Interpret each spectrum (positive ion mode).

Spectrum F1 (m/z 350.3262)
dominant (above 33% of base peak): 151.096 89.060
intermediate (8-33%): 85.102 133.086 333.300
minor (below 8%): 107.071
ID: Precursor loses NH3 to 333.300. Fragments: 151.096 C6H15O4+, 85.102 C6H13+. Tentatively 2-[2-(2-tridecoxyethoxy)ethoxy]ethanol, CCCCCCCCCCCCCOCCOCCOCCO or a related isomer (C19H40O4, [M+NH4]+). Likely class: Organooxygen compounds. Estimated probability 0.57. Elutes at 10.9 min.
Possible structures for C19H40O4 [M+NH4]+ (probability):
- 0.57 2-[2-(2-tridecoxyethoxy)ethoxy]ethanol, CCCCCCCCCCCCCOCCOCCOCCO
- 0.43 none of these

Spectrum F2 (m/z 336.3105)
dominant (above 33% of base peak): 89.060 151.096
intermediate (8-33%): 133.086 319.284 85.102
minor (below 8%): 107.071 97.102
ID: Precursor loses NH3 to 319.284. Assigned ions: 319.284 C18H39O4+, 151.096 C6H15O4+, 107.071 C4H11O3+, 85.102 C6H13+. [M+NH4]+ of C18H38O4; probably Triethylene Glycol Monododecyl Ether, CCCCCCCCCCCCOCCOCCOCCO or a near isomer. Likely class: Organooxygen compounds. Estimated probability 0.72. Elutes at 10.9 min.
Possible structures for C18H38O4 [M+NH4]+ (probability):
- 0.72 Triethylene Glycol Monododecyl Ether, CCCCCCCCCCCCOCCOCCOCCO
- 0.06 2-[2-[2-(10-methylundecoxy)ethoxy]ethoxy]ethanol, CC(C)CCCCCCCCCOCCOCCOCCO
- 0.05 2-[2-[2-(3-methylundecoxy)ethoxy]ethoxy]ethanol, CCCCCCCCC(C)CCOCCOCCOCCO
- 0.04 2-[2-[2-(9-methylundecoxy)ethoxy]ethoxy]ethanol, CCC(C)CCCCCCCCOCCOCCOCCO
- 0.03 2-[2-[2-(5-methylundecoxy)ethoxy]ethoxy]ethanol, CCCCCCC(C)CCCCOCCOCCOCCO
- 0.10 none of these

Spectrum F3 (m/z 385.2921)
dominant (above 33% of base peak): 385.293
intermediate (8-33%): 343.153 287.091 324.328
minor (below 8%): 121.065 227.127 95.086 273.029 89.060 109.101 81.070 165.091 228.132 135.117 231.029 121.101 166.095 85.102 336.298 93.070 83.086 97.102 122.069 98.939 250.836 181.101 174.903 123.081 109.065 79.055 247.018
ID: Composition C20H42NaO5+; not identified further. Another ion of the same compound would help confirm this. Elutes at 10.9 min.

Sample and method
Source given for the study: environmental samples
Mass spectrometer: Q Exactive
Run details: extract: solid phase extraction (PPL), methanol elution; setting: reef; method: C18 reverse phase, Q Exactive; depth (m): 10; material: seawater dissolved organic matter
Dataset: DOM samples from Aruba 2019
